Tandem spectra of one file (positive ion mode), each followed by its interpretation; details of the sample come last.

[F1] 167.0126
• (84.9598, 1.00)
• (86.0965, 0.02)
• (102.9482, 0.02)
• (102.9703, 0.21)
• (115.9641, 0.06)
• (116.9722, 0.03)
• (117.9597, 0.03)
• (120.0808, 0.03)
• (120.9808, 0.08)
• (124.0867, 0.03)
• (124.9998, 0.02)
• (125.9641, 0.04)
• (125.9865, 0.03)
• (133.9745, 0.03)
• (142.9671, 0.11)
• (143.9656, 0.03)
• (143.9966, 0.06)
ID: Likely inorganic or metal-containing ion. (p = 0.80). It comes off at 5.9 min.

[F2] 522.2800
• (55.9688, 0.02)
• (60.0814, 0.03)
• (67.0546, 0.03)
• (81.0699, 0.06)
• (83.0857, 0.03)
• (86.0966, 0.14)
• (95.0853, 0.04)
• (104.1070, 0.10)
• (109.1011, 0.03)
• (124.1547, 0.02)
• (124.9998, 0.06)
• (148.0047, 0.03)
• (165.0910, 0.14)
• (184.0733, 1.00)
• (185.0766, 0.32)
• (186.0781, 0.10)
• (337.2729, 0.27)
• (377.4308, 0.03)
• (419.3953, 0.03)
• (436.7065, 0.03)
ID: Probably LPS 18:2, C24H44NO9P, as [M+H]+. A better scan would help confirm this. (p = 0.71). It comes off at 5.9 min.
Fragment ions: m/z 337.2729 C21H37O3+; m/z 184.0733 C5H15NO4P+; m/z 165.0910 C10H13O2+; m/z 124.9998 C2H6O4P+; m/z 104.1070 C5H14NO+; m/z 86.0966 C5H12N+; m/z 81.0699 C6H9+

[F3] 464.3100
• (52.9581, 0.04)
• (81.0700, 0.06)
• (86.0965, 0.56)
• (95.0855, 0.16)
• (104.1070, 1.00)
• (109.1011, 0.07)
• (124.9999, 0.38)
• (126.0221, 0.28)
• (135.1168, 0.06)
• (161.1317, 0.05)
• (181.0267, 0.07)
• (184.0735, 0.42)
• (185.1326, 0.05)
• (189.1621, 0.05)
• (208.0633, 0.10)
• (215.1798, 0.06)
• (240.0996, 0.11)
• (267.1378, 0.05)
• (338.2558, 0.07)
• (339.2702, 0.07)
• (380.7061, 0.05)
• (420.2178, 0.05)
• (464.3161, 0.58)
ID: Low-mass fragments fit 135.1168 C10H15+, 109.1011 C8H13+, 104.1070 C5H14NO+, 95.0855 C7H11+, 86.0965 C5H12N+, 81.0700 C6H9+. It comes off at 5.8 min.

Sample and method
Organism: Mus musculus
Instrument: Q Exactive
Study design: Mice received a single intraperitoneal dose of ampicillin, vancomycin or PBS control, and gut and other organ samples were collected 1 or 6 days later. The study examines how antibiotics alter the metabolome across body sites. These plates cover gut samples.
Extract: methanol-water (1:1)
Method: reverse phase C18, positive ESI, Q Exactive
Data set: ABX 3D Mouse Plates 1-16
Tags: 3DMouse
Accession: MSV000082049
